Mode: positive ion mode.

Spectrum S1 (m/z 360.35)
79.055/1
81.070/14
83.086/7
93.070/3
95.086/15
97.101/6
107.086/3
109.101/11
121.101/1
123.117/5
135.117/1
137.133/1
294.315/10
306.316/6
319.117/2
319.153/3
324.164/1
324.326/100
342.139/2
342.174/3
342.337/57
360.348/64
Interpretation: By mass alone: 123.117 C9H15+, 109.101 C8H13+, 97.101 C7H13+, 95.086 C7H11+, 83.086 C6H11+, 81.070 C6H9+. tR 384 s.

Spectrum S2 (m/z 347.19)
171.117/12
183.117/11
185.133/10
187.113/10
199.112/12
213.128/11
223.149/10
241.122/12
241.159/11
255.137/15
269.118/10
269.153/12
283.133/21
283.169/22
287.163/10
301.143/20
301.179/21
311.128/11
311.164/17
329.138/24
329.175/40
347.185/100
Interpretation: By mass alone: 171.117 C13H15+. tR 385 s.

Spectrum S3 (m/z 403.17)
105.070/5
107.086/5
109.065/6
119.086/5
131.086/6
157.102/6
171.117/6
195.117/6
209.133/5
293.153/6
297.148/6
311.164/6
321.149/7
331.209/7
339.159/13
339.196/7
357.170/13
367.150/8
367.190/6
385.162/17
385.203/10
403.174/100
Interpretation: Likely calcium adduct ion: CaC17H33NO5S+. tR 385 s.

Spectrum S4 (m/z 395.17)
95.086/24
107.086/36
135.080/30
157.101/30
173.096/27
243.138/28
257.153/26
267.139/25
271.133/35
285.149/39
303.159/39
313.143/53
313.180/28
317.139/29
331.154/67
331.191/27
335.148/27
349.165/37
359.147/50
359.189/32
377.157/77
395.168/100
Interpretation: By mass alone: 107.086 C8H11+, 95.086 C7H11+. tR 385 s.

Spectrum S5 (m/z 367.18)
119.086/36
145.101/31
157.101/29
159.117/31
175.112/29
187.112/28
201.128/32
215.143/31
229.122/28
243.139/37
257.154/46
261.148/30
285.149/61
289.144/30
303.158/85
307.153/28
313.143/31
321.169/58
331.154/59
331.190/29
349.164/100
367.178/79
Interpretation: Likely calcium adduct ion: CaC18H31O5+. tR 387 s.

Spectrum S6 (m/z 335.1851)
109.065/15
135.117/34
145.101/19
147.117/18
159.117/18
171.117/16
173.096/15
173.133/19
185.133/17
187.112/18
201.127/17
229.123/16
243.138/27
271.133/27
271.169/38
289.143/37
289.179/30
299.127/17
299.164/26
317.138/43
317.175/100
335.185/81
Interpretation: By mass alone: 173.133 C13H17+, 171.117 C13H15+, 159.117 C12H15+, 147.117 C11H15+, 135.117 C10H15+, 109.065 C7H9O+. tR 388 s.

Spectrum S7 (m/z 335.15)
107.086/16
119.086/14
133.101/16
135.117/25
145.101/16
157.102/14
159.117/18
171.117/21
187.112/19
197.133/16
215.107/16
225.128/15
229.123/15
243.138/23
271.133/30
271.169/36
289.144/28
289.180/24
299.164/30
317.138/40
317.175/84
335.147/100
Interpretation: By mass alone: 171.117 C13H15+, 159.117 C12H15+, 135.117 C10H15+, 133.101 C10H13+, 119.086 C9H11+, 107.086 C8H11+. tR 388 s.

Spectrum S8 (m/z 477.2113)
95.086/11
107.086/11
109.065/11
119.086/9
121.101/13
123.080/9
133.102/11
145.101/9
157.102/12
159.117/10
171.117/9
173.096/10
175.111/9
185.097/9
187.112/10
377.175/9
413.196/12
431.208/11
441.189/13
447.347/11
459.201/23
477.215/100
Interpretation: By mass alone: 171.117 C13H15+, 159.117 C12H15+, 133.102 C10H13+, 123.080 C8H11O+, 121.101 C9H13+, 119.086 C9H11+, 109.065 C7H9O+, 107.086 C8H11+, 95.086 C7H11+. tR 388 s.

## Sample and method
Source given for the study: environmental samples
Mass spectrometer: Q Exactive
Study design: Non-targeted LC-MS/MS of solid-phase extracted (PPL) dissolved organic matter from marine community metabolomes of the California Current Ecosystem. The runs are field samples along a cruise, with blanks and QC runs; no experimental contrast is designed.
Material: seawater dissolved organic matter
Extract: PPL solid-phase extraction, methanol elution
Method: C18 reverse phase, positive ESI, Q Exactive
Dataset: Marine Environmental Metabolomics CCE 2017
